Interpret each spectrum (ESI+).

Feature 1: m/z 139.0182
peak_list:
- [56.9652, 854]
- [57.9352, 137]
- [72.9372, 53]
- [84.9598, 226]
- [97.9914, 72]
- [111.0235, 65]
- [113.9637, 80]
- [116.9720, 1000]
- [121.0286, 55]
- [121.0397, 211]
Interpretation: Likely inorganic or metal-containing ion. Observed at 41 s.

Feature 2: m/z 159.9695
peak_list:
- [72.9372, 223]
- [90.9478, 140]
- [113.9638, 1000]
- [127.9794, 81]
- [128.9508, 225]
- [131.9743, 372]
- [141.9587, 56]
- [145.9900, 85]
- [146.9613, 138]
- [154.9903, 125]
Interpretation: Likely inorganic or metal-containing ion. Observed at 43 s.

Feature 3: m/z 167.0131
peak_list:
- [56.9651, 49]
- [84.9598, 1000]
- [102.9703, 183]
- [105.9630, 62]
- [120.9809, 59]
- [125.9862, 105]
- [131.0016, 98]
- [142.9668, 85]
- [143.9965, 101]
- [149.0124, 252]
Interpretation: Likely inorganic or metal-containing ion. Observed at 44 s.

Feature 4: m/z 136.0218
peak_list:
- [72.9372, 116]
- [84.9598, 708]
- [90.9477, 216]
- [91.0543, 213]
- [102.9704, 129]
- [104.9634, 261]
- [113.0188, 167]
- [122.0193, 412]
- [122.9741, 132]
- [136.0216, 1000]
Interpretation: Likely inorganic or metal-containing ion. Observed at 45 s.

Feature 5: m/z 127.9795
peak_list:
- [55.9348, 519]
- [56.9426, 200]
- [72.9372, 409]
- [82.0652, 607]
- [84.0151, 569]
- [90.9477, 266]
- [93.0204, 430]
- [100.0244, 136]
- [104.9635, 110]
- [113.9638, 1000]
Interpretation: Reads as iron adduct ion (FeC3H6NO+). Observed at 45 s.

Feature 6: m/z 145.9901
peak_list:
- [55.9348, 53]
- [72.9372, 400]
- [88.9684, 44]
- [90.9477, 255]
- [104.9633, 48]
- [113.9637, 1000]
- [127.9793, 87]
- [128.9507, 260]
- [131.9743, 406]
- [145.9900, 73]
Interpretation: Likely inorganic or metal-containing ion. Observed at 45 s.

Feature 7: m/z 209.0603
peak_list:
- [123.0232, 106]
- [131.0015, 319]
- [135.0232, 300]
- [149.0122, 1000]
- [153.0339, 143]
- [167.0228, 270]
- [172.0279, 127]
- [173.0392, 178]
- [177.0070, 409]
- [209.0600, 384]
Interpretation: Reads as calcium adduct ion (CaC8H13N2O2+). Observed at 45 s.

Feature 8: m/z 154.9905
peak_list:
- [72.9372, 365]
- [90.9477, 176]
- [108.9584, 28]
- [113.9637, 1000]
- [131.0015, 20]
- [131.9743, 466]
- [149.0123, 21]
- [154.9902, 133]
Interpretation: Likely inorganic or metal-containing ion. Observed at 46 s.

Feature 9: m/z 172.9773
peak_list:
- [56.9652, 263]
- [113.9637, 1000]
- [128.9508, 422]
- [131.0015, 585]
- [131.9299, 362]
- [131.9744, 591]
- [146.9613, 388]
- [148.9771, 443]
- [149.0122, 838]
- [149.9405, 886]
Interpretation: Likely inorganic or metal-containing ion. Observed at 46 s.

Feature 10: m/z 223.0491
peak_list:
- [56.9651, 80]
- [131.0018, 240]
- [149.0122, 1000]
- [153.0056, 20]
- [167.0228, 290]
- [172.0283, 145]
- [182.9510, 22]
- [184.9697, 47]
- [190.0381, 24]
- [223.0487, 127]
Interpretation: Reads as calcium adduct ion (CaC6H15O6+). Observed at 46 s.

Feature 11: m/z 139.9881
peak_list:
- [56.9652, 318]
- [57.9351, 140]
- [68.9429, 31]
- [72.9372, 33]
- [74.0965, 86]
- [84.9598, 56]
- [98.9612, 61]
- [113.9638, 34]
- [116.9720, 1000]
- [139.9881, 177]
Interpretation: Likely inorganic or metal-containing ion. Observed at 46 s.

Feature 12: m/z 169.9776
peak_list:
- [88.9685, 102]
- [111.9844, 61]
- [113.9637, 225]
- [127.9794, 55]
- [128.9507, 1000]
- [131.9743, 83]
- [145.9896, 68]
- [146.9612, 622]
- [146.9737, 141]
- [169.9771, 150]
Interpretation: Likely inorganic or metal-containing ion. Observed at 47 s.

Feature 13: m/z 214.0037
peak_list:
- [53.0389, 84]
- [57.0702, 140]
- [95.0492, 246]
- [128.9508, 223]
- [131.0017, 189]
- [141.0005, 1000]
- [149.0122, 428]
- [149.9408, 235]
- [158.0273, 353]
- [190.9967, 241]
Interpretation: Likely inorganic or metal-containing ion. A better scan would help confirm this. Observed at 48 s.

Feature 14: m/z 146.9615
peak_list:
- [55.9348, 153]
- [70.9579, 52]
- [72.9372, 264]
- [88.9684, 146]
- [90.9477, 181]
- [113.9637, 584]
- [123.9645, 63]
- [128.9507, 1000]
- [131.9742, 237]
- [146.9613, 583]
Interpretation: Likely inorganic or metal-containing ion. Observed at 48 s.

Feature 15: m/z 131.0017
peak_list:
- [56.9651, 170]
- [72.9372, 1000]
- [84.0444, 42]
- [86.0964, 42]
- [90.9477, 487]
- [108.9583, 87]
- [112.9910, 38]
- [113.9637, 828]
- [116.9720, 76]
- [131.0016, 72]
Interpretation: Likely inorganic or metal-containing ion. Observed at 49 s.

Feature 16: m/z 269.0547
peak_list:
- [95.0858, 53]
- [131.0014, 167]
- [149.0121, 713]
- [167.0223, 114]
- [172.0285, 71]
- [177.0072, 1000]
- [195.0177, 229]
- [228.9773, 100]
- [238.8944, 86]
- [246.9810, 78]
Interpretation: Likely metal adduct ion. Observed at 49 s.

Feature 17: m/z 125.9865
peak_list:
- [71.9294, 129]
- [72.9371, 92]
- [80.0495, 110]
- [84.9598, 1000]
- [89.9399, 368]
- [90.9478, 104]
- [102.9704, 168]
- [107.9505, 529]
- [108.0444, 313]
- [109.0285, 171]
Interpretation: Likely inorganic or metal-containing ion. Observed at 55 s.

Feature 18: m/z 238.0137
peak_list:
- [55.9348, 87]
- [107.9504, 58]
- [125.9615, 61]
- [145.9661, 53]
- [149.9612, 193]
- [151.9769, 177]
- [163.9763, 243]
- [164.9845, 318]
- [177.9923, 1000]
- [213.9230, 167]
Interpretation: Likely inorganic or metal-containing ion. Observed at 55 s.

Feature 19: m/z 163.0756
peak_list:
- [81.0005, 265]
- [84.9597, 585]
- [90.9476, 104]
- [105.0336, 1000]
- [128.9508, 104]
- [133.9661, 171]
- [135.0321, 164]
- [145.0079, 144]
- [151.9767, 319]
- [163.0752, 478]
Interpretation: C10H11O2+; most likely C10H10O2 as [M+H]+. No structure assigned. Observed at 55 s.

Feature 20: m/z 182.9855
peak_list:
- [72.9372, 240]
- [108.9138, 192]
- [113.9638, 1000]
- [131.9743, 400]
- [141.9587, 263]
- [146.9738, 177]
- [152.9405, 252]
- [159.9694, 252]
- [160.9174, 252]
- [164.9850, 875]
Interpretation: Likely inorganic or metal-containing ion. Observed at 55 s.

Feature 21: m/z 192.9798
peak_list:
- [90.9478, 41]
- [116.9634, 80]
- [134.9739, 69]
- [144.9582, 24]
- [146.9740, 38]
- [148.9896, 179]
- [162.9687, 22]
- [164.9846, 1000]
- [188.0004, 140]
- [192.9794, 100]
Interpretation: Likely inorganic or metal-containing ion. Observed at 58 s.

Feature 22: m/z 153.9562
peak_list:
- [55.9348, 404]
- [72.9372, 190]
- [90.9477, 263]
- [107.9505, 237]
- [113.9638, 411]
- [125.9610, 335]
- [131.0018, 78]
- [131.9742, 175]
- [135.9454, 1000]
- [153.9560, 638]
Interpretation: Likely inorganic or metal-containing ion. Observed at 59 s.

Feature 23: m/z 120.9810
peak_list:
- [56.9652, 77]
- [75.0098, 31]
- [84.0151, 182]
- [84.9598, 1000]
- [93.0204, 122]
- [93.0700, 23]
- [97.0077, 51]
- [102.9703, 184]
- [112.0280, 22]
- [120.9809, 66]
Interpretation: Reads as calcium adduct ion (CaCH5O4+). Observed at 60 s.

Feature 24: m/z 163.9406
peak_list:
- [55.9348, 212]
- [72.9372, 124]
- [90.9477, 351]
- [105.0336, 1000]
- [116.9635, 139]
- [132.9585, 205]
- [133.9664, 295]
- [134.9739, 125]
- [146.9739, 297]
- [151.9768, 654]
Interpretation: Likely inorganic or metal-containing ion. Observed at 60 s.

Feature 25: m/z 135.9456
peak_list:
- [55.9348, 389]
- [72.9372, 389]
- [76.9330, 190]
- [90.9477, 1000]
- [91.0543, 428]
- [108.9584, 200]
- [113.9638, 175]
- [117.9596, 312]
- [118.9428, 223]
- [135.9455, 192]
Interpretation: Likely inorganic or metal-containing ion. Observed at 60 s.

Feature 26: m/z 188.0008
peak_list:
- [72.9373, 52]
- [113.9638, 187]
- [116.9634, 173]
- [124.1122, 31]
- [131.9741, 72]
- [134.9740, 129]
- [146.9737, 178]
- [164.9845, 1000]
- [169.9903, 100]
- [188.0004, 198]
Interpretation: Likely inorganic or metal-containing ion. Observed at 64 s.

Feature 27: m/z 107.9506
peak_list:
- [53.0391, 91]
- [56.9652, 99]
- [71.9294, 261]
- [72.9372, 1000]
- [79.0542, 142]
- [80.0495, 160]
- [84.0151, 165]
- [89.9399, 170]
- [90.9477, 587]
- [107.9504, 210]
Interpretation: Likely inorganic or metal-containing ion. Observed at 65 s.

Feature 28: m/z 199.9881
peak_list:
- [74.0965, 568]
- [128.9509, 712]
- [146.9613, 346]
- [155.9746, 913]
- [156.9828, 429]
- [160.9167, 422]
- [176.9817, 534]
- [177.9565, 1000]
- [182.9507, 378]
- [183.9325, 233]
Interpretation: Likely inorganic or metal-containing ion. Observed at 66 s.

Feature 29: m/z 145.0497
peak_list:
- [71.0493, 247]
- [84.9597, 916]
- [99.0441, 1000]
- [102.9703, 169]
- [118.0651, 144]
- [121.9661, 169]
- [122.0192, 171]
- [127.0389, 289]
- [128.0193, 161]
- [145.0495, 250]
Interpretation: Losses from the precursor: H2O to 127.0389, CH2O2 to 99.0441, C2H2O3 to 71.0493. Tentative composition C6H9O4+. Observed at 68 s.

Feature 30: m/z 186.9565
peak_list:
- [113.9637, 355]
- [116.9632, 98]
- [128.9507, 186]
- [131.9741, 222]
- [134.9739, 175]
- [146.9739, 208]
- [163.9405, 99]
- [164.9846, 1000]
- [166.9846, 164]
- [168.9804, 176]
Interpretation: Likely inorganic or metal-containing ion. Observed at 68 s.

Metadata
Instrument: Q Exactive
Run type: blank
Method: LC-MS/MS, Q Exactive, DDA
Study: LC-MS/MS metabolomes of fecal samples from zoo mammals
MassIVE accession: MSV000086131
